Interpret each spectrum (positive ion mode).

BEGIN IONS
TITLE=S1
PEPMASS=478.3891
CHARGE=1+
71.0855 3
88.1121 100 C5H14N+
END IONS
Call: Tentative composition C29H52NO4+. Confidence 0.81. RT 412 s. CE 30.

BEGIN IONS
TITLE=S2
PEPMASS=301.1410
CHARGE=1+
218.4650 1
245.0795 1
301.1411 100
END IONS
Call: The ion is C16H22NaO4+. This ion alone may not settle the call. RT 418 s. CE 30.

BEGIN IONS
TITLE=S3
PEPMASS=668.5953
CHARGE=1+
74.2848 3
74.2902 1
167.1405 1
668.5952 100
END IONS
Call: The ion is C42H79NNaO3+. This ion alone may not settle the call. RT 418 s. CE 30.

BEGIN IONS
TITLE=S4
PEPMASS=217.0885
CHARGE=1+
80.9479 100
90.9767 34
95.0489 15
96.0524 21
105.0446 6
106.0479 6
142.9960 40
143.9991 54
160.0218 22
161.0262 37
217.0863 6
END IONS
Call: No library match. Formula: undetermined. Precursor loses C4H8 to 161.0262. Low-mass fragments fit 95.0489 C6H7O+. RT 419 s. CE 30.

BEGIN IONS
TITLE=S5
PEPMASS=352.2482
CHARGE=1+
74.0965 100 C4H12N+
80.9480 19
352.2472 5 C20H34NO4+ precursor
END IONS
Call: Tentative composition C20H34NO4+. Confidence 0.78. RT 422 s. CE 30.

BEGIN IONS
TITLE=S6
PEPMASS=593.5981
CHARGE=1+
309.3262 33 C20H41N2+
310.3101 100 C20H40NO+
327.3367 30 C20H43N2O+
593.5971 22 C38H77N2O2+ precursor
END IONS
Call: [M+H]+ of C38H76N2O2; probably CCCCCCCCCCCCCCCCCC(=O)NCCNC(=O)CCCCCCCCCCCCCCCCC or a near isomer. Likely class: Fatty Acyls. Confidence 0.75. RT 424 s. CE 30.
Candidates for C38H76N2O2 [M+H]+, with the chance of each: CCCCCCCCCCCCCCCCCC(=O)NCCNC(=O)CCCCCCCCCCCCCCCCC (75%); not listed (25%)

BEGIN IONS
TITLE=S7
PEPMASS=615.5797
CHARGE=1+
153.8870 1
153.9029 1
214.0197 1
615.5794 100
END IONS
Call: The ion is C38H76N2NaO2+. This ion alone may not settle the call. RT 425 s. CE 30.

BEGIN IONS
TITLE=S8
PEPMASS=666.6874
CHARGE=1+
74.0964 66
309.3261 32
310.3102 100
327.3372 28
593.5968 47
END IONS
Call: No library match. Ranked ion formulas (unconfirmed): C42H88N3O2+ 0.60. If C42H88N3O2+: peaks explained: 593.5968 C38H77N2O2+, 327.3372 C20H43N2O+, 310.3102 C20H40NO+, 309.3261 C20H41N2+, 74.0964 C4H12N+. RT 425 s. CE 30.

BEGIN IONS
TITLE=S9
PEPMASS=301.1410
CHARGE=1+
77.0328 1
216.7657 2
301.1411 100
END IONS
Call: The ion is C16H22NaO4+. This ion alone may not settle the call. RT 426 s. CE 30.

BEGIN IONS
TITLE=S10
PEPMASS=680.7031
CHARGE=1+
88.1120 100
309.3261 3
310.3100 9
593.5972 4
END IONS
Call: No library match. Ranked ion formulas (unconfirmed): C43H90N3O2+ 0.63. If C43H90N3O2+: assigned ions: 593.5972 C38H77N2O2+, 310.3100 C20H40NO+, 88.1120 C5H14N+. RT 426 s. CE 30.

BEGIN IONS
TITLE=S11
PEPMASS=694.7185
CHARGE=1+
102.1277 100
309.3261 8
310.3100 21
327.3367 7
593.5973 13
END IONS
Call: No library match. Ranked ion formulas (unconfirmed): C44H92N3O2+ 0.74. If C44H92N3O2+: fragment formulas: 593.5973 C38H77N2O2+, 327.3367 C20H43N2O+, 310.3100 C20H40NO+, 309.3261 C20H41N2+, 102.1277 C6H16N+. RT 426 s. CE 30.

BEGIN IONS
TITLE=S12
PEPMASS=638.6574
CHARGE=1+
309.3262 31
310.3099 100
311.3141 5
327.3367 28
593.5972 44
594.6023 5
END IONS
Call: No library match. Ranked ion formulas (unconfirmed): C40H84N3O2+ 0.15. RT 426 s. CE 30.

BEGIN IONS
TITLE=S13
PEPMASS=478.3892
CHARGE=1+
71.0856 3
88.1121 100 C5H14N+
END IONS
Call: Tentative composition C29H52NO4+. Confidence 0.81. RT 432 s. CE 30.

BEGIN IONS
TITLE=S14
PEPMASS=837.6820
71.0723 4
86.0964 33 C5H12N+
146.9817 29 C2H5NaO4P+
614.6220 4
654.6154 100 C42H81NNaO2+
778.6078 87 C44H86NNaO6P+ loss of C3H9N
837.6812 80 C47H95N2NaO6P+ precursor
END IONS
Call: Likely the lipid SM 42:1;O2 (C47H95N2O6P, [M+Na]+). Confidence 0.84. RT 434 s. CE 30.

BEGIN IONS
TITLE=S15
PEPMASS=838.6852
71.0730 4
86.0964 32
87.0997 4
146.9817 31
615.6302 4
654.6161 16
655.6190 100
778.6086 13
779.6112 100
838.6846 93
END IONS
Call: The ion is C47H95N2NaO6P+. What was isolated is the M+1 isotope of that ion. Confidence 0.96. RT 434 s. CE 30.

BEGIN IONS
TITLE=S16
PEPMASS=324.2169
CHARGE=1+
98.9576 3
142.0642 3
147.8692 3
149.0233 100 C8H5O3+
166.7956 3
188.0622 3
195.1643 3
205.0861 18
213.1451 18
213.1698 11
304.2090 4
END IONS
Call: Tentative composition C18H30NO4+. Confidence 0.83. RT 435 s. CE 30.

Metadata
Organism: Homo sapiens
Acquired on: Thermo Q Exactive HF hybrid Orbitrap
Treatment: fatty acid supplementation
Method: reversed phase C18, positive mode
Time: 12 days
Genotype: wild type
Material: iPSC-derived cardiomyocytes
Mass range: lowmz
Project: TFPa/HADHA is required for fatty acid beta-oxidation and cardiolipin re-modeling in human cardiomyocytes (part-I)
